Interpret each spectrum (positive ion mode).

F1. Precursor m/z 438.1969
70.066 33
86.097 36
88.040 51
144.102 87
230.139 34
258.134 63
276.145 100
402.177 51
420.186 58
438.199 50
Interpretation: Best ion formula, uncertain: C18H32NO11+. Confidence 0.88. Retention 326 s.
Assigned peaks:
- 70.066: C4H8N+
- 86.097: C5H12N+
- 88.040: C3H6NO2+
- 144.102: C7H14NO2+
- 230.139: C11H20NO4+
- 258.134: C12H20NO5+
- 276.145: C12H22NO6+
- 402.177: C18H28NO9+ (loss of 2 H2O)
- 438.199: C18H32NO11+ (precursor)

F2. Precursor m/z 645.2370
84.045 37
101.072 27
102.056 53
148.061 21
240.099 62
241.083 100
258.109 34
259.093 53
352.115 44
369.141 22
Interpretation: C25H37N6O14+; most likely C25H36N6O14 as [M+H]+. No structure assigned. Confidence 0.85. Retention 325 s.
Assigned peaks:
- 84.045: C4H6NO+
- 101.072: C4H9N2O+
- 102.056: C4H8NO2+
- 148.061: C5H10NO4+
- 240.099: C10H14N3O4+
- 241.083: C10H13N2O5+
- 258.109: C10H16N3O5+
- 259.093: C10H15N2O6+
- 352.115: C15H18N3O7+

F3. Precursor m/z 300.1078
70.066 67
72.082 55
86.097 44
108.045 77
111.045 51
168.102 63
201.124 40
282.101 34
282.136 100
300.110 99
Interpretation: C13H18NO7+; most likely C13H17NO7 as [M+H]+. No structure assigned. Confidence 0.82. Retention 326 s.
Assigned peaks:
- 70.066: C4H8N+
- 72.082: C4H10N+
- 86.097: C5H12N+
- 108.045: C6H6NO+
- 111.045: C6H7O2+
- 168.102: C9H14NO2+
- 300.110: C13H18NO7+ (precursor)

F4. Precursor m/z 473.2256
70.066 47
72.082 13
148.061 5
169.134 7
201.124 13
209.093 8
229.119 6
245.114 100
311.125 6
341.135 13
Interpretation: By mass alone: 169.134 C9H17N2O+, 72.082 C4H10N+, 70.066 C4H8N+. Commonly read as 70.066 (proline immonium), though other structures fit. Formula candidates: C23H34N2NaO7+ (score 0.15, explains 84%). Retention 325 s.

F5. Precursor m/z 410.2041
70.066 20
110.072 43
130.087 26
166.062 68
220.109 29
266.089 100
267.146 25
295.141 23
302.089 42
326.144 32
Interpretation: By mass alone: 130.087 C6H12NO2+, 110.072 C5H8N3+, 70.066 C4H8N+. Commonly read as 110.072 (histidine immonium), 70.066 (proline immonium), though other structures fit. Retention 325 s.

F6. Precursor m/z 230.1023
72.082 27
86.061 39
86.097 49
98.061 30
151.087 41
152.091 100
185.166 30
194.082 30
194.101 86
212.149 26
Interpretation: The ion is C10H16NO5+. This scan alone may not settle the call. Retention 325 s.

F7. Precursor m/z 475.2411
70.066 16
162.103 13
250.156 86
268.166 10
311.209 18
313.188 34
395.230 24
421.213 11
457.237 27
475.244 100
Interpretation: By mass alone: 162.103 C9H12N3+, 70.066 C4H8N+. Commonly read as 70.066 (proline immonium), though other structures fit. Retention 325 s.

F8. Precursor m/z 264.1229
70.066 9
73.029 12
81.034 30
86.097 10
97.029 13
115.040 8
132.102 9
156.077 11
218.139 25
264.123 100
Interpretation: C14H18NO4+; most likely C14H17NO4 as [M+H]+. No structure assigned. Confidence 0.83. Retention 326 s.
Assigned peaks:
- 70.066: C4H8N+
- 73.029: C3H5O2+
- 81.034: C5H5O+
- 86.097: C5H12N+
- 97.029: C5H5O2+
- 115.040: C5H7O3+
- 132.102: C6H14NO2+
- 264.123: C14H18NO4+ (precursor)

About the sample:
Source given for the study: cereal vinegar sediment (food)
Acquired on: Q Exactive HF-X
Preparation in this study: 100 mg sediment extracted with 80% methanol containing 2-chlorophenylalanine, bead grinding, ultrasonication, centrifugation, 0.22 um filtration. Vanquish UHPLC, HSS T3 column, Q Exactive HF-X, positive mode, DDA HCD.
Method: positive mode, HSS T3, Q Exactive HF-X
Extract: 80% methanol
Material: cereal vinegar sediment
Study: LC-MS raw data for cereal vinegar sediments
